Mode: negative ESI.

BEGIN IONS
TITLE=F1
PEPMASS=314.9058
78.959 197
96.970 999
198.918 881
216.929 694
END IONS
Likely inorganic or metal-containing ion.

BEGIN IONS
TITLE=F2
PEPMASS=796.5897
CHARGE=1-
99.108 47
128.105 47
223.859 46
243.811 45
305.249 999 C20H33O2-
311.295 342 C20H39O2-
431.945 46
438.222 61
548.545 55
END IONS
C45H83NO8P-; most likely C45H84NO8P as [M-H]-. No structure assigned. Class: Glycerophospholipids.

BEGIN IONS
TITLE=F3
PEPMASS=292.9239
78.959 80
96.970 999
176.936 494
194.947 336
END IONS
Likely inorganic or metal-containing ion.

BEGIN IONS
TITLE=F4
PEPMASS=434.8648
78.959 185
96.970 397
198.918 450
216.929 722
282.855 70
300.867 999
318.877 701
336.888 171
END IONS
Likely inorganic or metal-containing ion.

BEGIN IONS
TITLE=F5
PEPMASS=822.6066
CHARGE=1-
66.916 60
113.910 72
117.119 64
134.983 67
138.137 72
155.139 62
222.742 75
251.218 72
305.249 999 C20H33O2-
334.274 66
337.311 501 C22H41O2-
462.449 69
END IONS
Probably PE 42:4, C47H86NO8P, as [M-H]-.

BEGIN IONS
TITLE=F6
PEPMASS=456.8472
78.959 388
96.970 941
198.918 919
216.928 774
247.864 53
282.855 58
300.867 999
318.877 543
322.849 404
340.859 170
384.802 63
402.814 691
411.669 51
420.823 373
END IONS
Likely inorganic or metal-containing ion.

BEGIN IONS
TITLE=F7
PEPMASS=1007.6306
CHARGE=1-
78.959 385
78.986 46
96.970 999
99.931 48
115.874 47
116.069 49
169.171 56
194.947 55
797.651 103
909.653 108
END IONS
Neutral losses: H3PO4 to 909.653.

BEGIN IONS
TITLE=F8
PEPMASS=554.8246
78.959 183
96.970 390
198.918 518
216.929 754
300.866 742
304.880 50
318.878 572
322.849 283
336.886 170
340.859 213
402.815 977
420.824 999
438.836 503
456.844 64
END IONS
Likely inorganic or metal-containing ion.

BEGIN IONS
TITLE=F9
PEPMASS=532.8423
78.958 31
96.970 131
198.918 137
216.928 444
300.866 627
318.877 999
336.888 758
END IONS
Likely inorganic or metal-containing ion.

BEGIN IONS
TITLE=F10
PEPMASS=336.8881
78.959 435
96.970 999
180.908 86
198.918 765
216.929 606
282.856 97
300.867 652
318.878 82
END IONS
Likely inorganic or metal-containing ion.

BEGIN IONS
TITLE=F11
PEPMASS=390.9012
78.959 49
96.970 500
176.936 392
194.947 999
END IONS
Likely inorganic or metal-containing ion.

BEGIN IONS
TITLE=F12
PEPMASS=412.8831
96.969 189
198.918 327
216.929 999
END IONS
Likely inorganic or metal-containing ion.

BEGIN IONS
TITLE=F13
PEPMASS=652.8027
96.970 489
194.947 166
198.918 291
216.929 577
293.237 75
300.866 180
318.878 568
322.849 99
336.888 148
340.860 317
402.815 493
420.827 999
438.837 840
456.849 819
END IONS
Likely inorganic or metal-containing ion.

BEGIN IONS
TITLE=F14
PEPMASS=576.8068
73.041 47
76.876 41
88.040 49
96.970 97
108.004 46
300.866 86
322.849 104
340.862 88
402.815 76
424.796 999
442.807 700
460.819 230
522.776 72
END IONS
Likely inorganic or metal-containing ion.

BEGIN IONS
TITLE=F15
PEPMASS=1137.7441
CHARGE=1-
78.959 321 O3P-
82.035 141
92.959 145
152.996 999 C3H6O5P-
171.943 148
255.235 268
281.248 302 C18H33O2-
446.375 165 C29H50O3-•
775.521 201 C41H75O13-
874.207 185
1114.497 204
1137.728 253 C59H111O16P2- (precursor)
END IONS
Best ion formula, uncertain: C59H111O16P2-. Class: Glycerophospholipids. This scan alone may not settle the call.

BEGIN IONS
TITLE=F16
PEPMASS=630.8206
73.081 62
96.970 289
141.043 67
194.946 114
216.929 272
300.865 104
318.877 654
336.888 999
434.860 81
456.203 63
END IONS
Likely inorganic or metal-containing ion.

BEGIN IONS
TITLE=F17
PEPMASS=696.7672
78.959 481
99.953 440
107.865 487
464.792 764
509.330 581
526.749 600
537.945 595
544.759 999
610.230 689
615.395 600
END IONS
Likely inorganic or metal-containing ion.

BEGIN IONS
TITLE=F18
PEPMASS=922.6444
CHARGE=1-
74.886 51
78.959 416 O3P-
96.970 999 H2O4P-
100.064 49
229.280 49
733.909 68
END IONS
A weak lead: PI-Cer 40:1;O2, C46H90NO11P, [M+CH3COO]-. This scan alone may not settle the call.

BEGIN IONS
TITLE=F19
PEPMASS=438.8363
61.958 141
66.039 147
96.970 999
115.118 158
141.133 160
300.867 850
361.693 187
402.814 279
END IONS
Likely inorganic or metal-containing ion.

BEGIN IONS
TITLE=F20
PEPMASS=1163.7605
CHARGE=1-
91.024 55
96.970 77 H2O4P-
152.996 999 C3H6O5P-
253.218 255 C16H29O2-
255.233 247 C16H31O2-
279.233 58 C18H31O2-
281.249 558 C18H33O2-
417.246 76
435.253 102
671.466 117 C37H68O8P-
786.606 55
1163.758 407 C61H113O16P2- (precursor)
END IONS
Best ion formula, uncertain: C61H113O16P2-.
Ranked candidates for C61H114O16P2 [M-H]-: CCCCCCC=CCCCCCCCC(=O)OCC(COP(=O)(O)OCC(O)COP(=O)(O)OCC(O)COC(=O)CCCCCCCC=CCCCCCCCC)OC(=O)CCCCCCCC=CCCCCCCCC, p=0.08 | CCCCCCC=CCCCCCCCC(=O)OC(COC(=O)CCCCCCCC=CCCCCCCCC)COP(=O)(O)OCC(O)COP(=O)(O)OCC(O)COC(=O)CCCCCCCC=CCCCCCCCC, p=0.06 | other, p=0.86

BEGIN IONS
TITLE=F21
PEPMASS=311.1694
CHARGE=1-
83.944 5
89.052 5
97.042 5
156.164 5
183.012 34 C8H7O3S-
293.114 7
311.169 999 C17H27O3S- (precursor)
END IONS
[M-H]- of C17H28O3S; a weak lead is C11-LAS, CCCCCCC(CCCC)c1ccc(S(=O)(=O)O)cc1 or something close to it.
Ranked candidates for C17H28O3S [M-H]-: C11-LAS, CCCCCCC(CCCC)c1ccc(S(=O)(=O)O)cc1, p=0.22 | 4-undecan-3-ylbenzenesulfonic acid, CCCCCCCCC(CC)c1ccc(S(=O)(=O)O)cc1, p=0.10 | 4-undecylbenzenesulfonic acid, CCCCCCCCCCCc1ccc(S(=O)(=O)O)cc1, p=0.05 | other, p=0.63

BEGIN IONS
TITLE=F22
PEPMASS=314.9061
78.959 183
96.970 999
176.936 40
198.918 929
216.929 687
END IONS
Likely inorganic or metal-containing ion.

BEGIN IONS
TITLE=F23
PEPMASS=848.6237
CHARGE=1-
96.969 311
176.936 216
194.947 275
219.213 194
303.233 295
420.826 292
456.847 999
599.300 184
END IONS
Best ion formula, uncertain: C49H87NO8P-. This scan alone may not settle the call. Much of the strong signal is not assigned to this ion.

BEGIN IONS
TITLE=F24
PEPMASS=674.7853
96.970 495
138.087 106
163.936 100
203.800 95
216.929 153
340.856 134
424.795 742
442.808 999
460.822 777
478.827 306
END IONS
Likely inorganic or metal-containing ion.

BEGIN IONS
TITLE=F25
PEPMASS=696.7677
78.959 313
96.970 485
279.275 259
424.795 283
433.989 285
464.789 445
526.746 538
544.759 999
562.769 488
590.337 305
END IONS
Likely inorganic or metal-containing ion.

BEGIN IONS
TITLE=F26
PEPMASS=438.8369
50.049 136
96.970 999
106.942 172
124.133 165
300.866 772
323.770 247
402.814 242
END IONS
Likely inorganic or metal-containing ion.

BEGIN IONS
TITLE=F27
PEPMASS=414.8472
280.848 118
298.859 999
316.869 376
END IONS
Likely inorganic or metal-containing ion.

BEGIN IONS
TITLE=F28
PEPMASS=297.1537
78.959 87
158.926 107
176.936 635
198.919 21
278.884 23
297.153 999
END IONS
Likely inorganic or metal-containing ion.

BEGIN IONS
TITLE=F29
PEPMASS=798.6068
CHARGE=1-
253.217 277 C16H29O2-
281.250 999 C18H33O2-
307.265 355 C20H35O2-
335.296 205 C22H39O2-
353.690 182
551.617 180
END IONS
Best ion formula, uncertain: C45H85NO8P-. Class: Glycerophospholipids.

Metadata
Source: Homo sapiens
Mass spectrometer: Thermo Q Exactive Orbitrap
Method: negative polarity, reversed-phase C18
Extract: butanol-methanol (1:1)
Material: LNCaP AI cells
Strain: LNCaP AI
Sample: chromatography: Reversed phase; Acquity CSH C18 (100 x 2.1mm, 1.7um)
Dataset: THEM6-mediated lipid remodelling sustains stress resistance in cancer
